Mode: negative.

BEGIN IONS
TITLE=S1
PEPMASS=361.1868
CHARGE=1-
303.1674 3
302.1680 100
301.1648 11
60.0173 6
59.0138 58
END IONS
Ion formula C17H29O8-; adduct and structure open. A better scan would help confirm this. Much of the strong signal is not assigned to this ion. RT = 2.9 min CE 30.

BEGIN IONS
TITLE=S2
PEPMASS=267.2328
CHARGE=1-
267.2327 100 C17H31O2- precursor
155.0782 4
79.0190 4 C5H3O-
END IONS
Best ion formula, uncertain: C17H31O2-. A better scan would help confirm this. RT = 2.9 min CE 30.

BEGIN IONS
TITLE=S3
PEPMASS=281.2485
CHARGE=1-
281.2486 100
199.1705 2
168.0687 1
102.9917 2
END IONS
Best ion formula, uncertain: C18H33O2-. RT = 2.9 min CE 30.

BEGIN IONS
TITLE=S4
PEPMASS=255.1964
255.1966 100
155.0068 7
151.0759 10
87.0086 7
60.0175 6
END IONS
Best ion formula, uncertain: C15H27O3-. The spectrum may be mixed. RT = 2.9 min CE 30.

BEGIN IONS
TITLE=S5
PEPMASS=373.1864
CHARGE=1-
300.1360 19 C18H20O4-•
237.7534 16
236.2870 17
159.8370 16
87.0089 37 C3H3O3-
59.0138 100 C2H3O2-
END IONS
Best ion formula, uncertain: C18H29O8-. RT = 2.9 min CE 30.

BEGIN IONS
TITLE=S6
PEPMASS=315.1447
315.1452 57 C15H23O7- precursor
281.0534 17
87.0088 29 C3H3O3-
59.0138 100 C2H3O2-
END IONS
Ion formula C15H23O7-; adduct and structure open. A better scan would help confirm this. RT = 2.9 min CE 30.

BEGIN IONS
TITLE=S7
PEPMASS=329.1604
329.1624 62 C16H25O7- precursor
143.0724 21
91.9646 16
87.0089 30 C3H3O3-
59.0139 100 C2H3O2-
END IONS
Best ion formula, uncertain: C16H25O7-. A better scan would help confirm this. The spectrum may be mixed. RT = 2.9 min CE 30.

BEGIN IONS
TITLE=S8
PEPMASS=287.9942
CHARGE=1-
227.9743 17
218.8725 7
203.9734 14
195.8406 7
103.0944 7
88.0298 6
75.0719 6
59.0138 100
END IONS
Losses from the precursor: C2H4O2 to 227.9743. Formula candidates: C8H8N3O5P2- (score 0.12, explains 58%). RT = 2.9 min CE 30.

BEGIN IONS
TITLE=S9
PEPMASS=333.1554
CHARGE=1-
333.1509 43
143.0699 21
95.0503 28 C6H7O-
87.0087 49 C3H3O3-
73.0295 24 C3H5O2-
59.0139 100 C2H3O2-
END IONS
Best ion formula, uncertain: C15H25O8-. RT = 2.9 min CE 30.

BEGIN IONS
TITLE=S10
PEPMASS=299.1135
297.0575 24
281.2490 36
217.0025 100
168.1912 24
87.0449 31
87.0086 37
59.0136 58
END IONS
Best ion formula, uncertain: C14H19O7-. A better scan would help confirm this. The spectrum may be mixed. RT = 2.9 min CE 30.

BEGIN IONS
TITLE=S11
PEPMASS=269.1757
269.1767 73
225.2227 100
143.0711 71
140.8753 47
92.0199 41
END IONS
Best ion formula, uncertain: C15H25O4-. The spectrum may be mixed. RT = 2.9 min CE 30.

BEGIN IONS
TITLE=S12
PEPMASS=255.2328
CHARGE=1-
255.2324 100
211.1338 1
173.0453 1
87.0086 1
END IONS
Best ion formula, uncertain: C16H31O2-. A better scan would help confirm this. RT = 2.9 min CE 30.

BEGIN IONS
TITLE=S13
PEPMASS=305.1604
263.9867 24
141.0167 50
59.0139 100 C2H3O2-
END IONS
Best ion formula, uncertain: C14H25O7-. A better scan would help confirm this. RT = 2.9 min CE 30.

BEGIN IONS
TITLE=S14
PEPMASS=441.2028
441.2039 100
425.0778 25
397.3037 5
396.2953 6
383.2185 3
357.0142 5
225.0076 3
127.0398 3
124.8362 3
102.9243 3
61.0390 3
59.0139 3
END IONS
Not annotated. RT = 2.9 min CE 30.

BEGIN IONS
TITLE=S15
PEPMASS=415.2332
415.2386 24
355.2235 21
196.0350 22
143.0718 31 C7H11O3-
112.9856 24
103.0513 20
98.1042 20
87.0083 28 C3H3O3-
72.9494 22
70.0684 22
59.0137 100 C2H3O2-
END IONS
Best ion formula, uncertain: C21H35O8-. The spectrum may be mixed. RT = 2.9 min CE 30.

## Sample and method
Species: Caenorhabditis elegans
Mass spectrometer: Thermo Orbitrap ID-X Tribrid
Study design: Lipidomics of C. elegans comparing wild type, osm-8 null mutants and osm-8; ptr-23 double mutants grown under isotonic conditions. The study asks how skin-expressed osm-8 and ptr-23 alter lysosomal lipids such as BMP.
Method: negative mode lipidomics, C18
Material: whole worms (day 1 adults)
Genotype: wild type
Medium: NGM plates with OP50, 51 mM NaCl
Time: day 1 adult
Project: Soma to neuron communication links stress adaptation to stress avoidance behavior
